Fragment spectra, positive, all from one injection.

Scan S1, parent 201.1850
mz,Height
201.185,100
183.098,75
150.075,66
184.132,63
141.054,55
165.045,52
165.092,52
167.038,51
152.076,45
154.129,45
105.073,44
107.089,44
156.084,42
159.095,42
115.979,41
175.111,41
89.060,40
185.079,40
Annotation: Tentative composition C12H25O2+. Much of the strong signal is not assigned to this ion. RT 1.4 min.

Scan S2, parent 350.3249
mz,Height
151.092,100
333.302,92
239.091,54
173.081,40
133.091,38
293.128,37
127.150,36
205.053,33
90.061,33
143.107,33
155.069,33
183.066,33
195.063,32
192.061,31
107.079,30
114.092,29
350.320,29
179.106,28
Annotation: Small ions: 143.107 C8H15O2+. RT 1.9 min.

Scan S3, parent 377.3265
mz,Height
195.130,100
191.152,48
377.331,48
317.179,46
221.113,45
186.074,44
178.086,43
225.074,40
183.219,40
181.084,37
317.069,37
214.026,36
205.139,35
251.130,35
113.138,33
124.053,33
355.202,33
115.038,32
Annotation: Small ions: 115.038 C5H7O3+. RT 2.0 min.

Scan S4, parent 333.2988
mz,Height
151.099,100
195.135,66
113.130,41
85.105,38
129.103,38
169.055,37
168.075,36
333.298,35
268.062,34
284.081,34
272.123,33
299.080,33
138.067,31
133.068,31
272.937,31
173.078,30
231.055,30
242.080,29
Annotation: Small ions: 129.103 C6H13N2O+. RT 2.3 min.

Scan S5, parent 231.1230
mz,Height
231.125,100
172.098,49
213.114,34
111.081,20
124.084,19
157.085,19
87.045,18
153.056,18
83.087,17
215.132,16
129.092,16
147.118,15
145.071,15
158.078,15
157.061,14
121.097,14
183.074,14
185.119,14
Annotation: Small ions: 172.098 C8H14NO3+, 129.092 C7H13O2+, 121.097 C4H13N2O2+, 111.081 C7H11O+. RT 3.0 min.

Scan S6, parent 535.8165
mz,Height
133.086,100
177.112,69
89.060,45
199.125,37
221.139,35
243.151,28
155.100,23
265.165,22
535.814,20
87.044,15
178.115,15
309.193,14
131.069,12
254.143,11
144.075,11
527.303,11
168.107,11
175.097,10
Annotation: Small ions: 89.060 C4H9O2+, 87.044 C4H7O2+. RT 3.7 min.

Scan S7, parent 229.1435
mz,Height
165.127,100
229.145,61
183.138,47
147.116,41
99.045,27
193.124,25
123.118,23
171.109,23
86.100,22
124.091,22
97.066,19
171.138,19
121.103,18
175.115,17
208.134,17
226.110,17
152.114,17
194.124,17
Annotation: Ion formula C12H21O4+; adduct and structure open. Much of the strong signal is not assigned to this ion. RT 4.3 min.

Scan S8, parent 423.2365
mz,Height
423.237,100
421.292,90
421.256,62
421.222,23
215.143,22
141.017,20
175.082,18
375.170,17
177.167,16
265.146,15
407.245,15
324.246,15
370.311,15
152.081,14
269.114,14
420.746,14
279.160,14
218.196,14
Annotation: Tentative composition C21H36NaO7+. This ion alone may not settle the call. Much of the strong signal is not assigned to this ion. RT 4.8 min.

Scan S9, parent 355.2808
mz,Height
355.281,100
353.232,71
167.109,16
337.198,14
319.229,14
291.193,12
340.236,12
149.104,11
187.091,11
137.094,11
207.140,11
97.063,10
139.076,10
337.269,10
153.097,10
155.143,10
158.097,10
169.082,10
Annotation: Losses from the precursor: H2O to 337.269. Small ions: 155.143 C10H19O+, 139.076 C8H11O2+. RT 5.1 min.

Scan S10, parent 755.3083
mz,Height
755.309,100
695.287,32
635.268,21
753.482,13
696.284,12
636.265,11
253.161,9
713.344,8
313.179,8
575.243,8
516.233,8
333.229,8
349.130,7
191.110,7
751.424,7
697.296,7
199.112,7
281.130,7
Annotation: Losses from the precursor: C2H4O2 to 695.287, C6H12O6 to 575.243. RT 5.2 min.

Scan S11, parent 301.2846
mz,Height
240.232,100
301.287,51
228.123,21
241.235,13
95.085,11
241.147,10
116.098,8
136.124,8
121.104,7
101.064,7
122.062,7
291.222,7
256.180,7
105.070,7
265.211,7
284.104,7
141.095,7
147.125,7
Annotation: Tentative composition C17H37N2O2+. RT 5.3 min.
Peaks:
  95.085 C7H11+
  105.070 C8H9+
  240.232 C15H30NO+ loss of C2H7NO
  301.287 C17H37N2O2+ (precursor)
Chance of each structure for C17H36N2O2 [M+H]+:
  lauramidopropyl dimethylamine oxide, CCCCCCCCCCCC(=O)NCCC[N+](C)(C)[O-] 0.38
  none of these 0.62

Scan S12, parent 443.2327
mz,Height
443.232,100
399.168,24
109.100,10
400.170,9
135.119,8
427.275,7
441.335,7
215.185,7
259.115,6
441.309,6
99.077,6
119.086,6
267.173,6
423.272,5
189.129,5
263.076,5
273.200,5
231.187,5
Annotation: Tentative composition C28H31N2O3+. RT 5.6 min.

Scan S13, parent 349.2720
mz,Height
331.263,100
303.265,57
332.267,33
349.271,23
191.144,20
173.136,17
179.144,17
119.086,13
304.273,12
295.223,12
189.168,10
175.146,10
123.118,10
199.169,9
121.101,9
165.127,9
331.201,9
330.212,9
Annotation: Ion formula C22H37O3+; adduct and structure open. A better scan would help confirm this. RT 6.0 min.

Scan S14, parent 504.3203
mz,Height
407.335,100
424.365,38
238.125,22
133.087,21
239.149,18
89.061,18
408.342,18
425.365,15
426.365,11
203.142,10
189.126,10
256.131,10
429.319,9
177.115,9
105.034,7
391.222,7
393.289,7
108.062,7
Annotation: Tentative composition C22H50NO9S+. A better scan would help confirm this. RT 6.1 min.
Peaks:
  105.034 C7H5O+
  189.126 C13H17O+
  203.142 C14H19O+
  238.125 C13H20NOS+
  239.149 C10H23O6+
  407.335 C22H47O6+ loss of H3NO3S

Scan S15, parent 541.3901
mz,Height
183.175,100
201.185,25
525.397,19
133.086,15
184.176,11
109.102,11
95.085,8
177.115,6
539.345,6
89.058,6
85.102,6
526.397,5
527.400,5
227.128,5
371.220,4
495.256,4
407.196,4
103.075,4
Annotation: Formula candidates: C34H53O5+ 0.55. Assuming C34H53O5+: peaks explained: 371.220 C23H31O4+, 227.128 C12H19O4+, 201.185 C12H25O2+, 183.175 C12H23O+, 103.075 C5H11O2+, 95.085 C7H11+, 85.102 C6H13+. RT 6.6 min.

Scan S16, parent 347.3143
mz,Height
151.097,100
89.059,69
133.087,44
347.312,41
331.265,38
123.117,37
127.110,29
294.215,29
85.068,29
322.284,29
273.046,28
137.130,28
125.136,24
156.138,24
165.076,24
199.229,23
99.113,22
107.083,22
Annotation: Ion formula C20H43O4+; adduct and structure open. A better scan would help confirm this. Much of the strong signal is not assigned to this ion. RT 7.2 min.

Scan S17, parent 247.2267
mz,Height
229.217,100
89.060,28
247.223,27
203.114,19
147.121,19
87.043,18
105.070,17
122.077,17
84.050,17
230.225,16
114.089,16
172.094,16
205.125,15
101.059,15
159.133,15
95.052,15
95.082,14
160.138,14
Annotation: Tentative composition C14H31O3+. Much of the strong signal is not assigned to this ion. RT 7.3 min.

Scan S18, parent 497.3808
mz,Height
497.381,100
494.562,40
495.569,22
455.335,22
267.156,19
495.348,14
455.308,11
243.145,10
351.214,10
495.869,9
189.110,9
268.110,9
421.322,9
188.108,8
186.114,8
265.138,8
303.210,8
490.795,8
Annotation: Losses from the precursor: C3H6 to 455.335. RT 9.2 min.

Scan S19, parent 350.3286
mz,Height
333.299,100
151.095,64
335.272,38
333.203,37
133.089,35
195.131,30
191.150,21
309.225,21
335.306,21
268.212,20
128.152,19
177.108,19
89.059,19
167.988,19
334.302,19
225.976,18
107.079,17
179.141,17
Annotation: Tentative composition C19H44NO4+. A better scan would help confirm this. RT 9.6 min.

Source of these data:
Listed for the study as a whole: Homo sapiens, environmental samples
Instrument: maXis
Study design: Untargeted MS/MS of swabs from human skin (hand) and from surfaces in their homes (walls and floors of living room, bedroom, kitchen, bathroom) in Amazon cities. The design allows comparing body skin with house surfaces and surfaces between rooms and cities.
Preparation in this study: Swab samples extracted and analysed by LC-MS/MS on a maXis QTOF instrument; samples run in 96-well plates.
Material: house floor surface
Data set: Amazon skin and environmental samples
Tags: Amazon, skin, environment
